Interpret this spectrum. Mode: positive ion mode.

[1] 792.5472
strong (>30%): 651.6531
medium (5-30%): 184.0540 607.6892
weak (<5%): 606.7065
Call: Ion formula probably C45H79NO8P+. This scan alone may not settle the call. Some main peaks are unassigned, so the spectrum may be mixed. tR 3275 s.

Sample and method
Species: Homo sapiens
Mass spectrometer: LTQ Orbitrap Velos
Preparation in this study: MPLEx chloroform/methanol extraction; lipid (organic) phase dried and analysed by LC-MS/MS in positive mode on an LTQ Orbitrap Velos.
Material: Calu-3 2B4 cells
Treatment: mock infection
Method: lipidomics, positive mode
Time: 18 hours
Data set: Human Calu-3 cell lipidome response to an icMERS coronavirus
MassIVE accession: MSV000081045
